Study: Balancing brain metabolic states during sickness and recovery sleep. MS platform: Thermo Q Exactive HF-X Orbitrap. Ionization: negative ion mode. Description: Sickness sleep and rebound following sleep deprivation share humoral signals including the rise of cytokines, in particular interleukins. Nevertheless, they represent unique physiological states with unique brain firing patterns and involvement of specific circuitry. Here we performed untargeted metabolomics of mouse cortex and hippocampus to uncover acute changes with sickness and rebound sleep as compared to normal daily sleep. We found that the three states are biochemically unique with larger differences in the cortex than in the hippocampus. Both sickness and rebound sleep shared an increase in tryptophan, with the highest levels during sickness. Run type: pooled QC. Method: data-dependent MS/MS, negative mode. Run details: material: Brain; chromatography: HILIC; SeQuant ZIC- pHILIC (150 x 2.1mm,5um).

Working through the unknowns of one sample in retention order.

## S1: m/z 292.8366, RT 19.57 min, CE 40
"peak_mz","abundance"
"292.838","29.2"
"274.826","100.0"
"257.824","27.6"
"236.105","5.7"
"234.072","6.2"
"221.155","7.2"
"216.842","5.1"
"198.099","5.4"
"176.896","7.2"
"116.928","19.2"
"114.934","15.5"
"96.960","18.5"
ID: Likely inorganic or metal-containing ion. (p = 0.80)

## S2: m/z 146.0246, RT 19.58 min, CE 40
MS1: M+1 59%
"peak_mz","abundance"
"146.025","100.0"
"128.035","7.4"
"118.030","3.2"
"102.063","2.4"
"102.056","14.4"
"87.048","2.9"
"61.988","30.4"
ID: Losses from the precursor: CO to 118.030. No confident formula. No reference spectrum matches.

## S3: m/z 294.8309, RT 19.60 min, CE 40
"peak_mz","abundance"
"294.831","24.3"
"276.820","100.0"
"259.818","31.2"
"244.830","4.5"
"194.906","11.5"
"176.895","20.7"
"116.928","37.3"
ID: Likely inorganic or metal-containing ion. (p = 0.80)

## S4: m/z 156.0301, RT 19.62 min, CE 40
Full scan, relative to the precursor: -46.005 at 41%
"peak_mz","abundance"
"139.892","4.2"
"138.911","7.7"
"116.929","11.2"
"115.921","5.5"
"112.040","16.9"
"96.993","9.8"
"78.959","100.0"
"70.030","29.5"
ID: The ion is C6H6NO4-. Much of the strong signal is not assigned to this ion.

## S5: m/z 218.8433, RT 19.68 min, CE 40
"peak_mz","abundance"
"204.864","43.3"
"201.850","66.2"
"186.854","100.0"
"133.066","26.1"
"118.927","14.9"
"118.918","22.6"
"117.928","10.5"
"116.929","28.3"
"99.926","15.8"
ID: Likely inorganic or metal-containing ion. (p = 0.80) The spectrum may be mixed.

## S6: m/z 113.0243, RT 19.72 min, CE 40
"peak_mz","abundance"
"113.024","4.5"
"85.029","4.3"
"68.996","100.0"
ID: Ion C5H5O3-, likely [M-H]- of C5H6O3; structure open. Much of the strong signal is not assigned to this ion. The spectrum may be mixed.

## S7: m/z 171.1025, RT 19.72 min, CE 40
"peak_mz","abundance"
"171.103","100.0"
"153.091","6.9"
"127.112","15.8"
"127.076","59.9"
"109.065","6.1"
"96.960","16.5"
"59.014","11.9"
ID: The ion is C9H15O3-. This scan alone may not settle the call. (p = 0.97) The spectrum may be mixed.
Peaks: m/z 171.103 precursor | m/z 153.091 C9H13O2- (H2O lost) | m/z 127.112 C8H15O- (CO2 lost) | m/z 127.076 C7H11O2- (C2H4O lost) | m/z 109.065 C7H9O- (C2H6O2 lost) | m/z 59.014 C2H3O2-

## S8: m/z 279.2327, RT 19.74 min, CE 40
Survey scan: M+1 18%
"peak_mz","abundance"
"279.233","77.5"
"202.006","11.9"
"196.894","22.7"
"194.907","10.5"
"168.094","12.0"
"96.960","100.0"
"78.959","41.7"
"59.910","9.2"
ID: Tentative composition C18H31O2-. Much of the strong signal is not assigned to this ion.

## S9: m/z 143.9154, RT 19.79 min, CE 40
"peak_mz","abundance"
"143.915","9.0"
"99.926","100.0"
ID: Likely inorganic or metal-containing ion. (p = 0.65) The spectrum may be mixed.

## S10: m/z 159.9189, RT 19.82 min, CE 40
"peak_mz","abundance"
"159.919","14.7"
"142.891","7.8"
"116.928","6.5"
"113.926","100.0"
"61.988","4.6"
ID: Likely inorganic or metal-containing ion. (p = 0.80) The spectrum may be mixed.

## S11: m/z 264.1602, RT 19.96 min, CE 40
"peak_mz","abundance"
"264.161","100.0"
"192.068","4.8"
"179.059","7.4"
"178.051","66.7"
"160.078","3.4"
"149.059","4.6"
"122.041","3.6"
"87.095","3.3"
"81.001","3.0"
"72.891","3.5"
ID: Ion C15H22NO3-, likely [M-H]- of C15H23NO3; structure open. This scan alone may not settle the call. (p = 0.74).
Peaks: m/z 264.161 precursor | m/z 179.059 C9H9NO3-• | m/z 178.051 C9H8NO3- (C6H14 lost)

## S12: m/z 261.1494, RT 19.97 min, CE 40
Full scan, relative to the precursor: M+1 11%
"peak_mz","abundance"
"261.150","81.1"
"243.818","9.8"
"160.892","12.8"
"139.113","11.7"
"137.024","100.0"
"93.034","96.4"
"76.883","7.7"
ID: [M-H]- of C16H22O3; a weak lead is Homosalate, CC1CC(OC(=O)c2ccccc2O)CC(C)(C)C1 or something close to it. Class: Benzene and substituted derivatives. (p = 0.52).
Peaks: m/z 261.150 precursor | m/z 139.113 C9H15O- | m/z 137.024 C7H5O3- | m/z 93.034 C6H5O-
Candidates for C16H22O3 [M-H]-, with the chance of each: Homosalate, CC1CC(OC(=O)c2ccccc2O)CC(C)(C)C1: 46% | other: 54%

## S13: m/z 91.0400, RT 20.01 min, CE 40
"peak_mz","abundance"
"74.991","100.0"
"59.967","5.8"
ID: Tentative composition C3H7O3-. This ion alone may not settle the call. Much of the strong signal is not assigned to this ion. The spectrum may be mixed.

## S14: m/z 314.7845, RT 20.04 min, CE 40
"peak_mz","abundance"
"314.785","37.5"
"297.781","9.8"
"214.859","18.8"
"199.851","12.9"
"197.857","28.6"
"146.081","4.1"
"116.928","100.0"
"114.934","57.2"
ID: Likely inorganic or metal-containing ion. (p = 0.80)

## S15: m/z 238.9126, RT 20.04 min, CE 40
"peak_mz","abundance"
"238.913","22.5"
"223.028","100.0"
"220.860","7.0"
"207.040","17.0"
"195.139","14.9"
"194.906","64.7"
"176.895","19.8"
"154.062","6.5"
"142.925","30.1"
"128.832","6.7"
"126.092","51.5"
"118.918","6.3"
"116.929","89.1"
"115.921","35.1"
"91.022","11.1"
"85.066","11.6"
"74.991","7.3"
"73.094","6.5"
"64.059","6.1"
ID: No confident formula. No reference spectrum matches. The spectrum may be mixed.
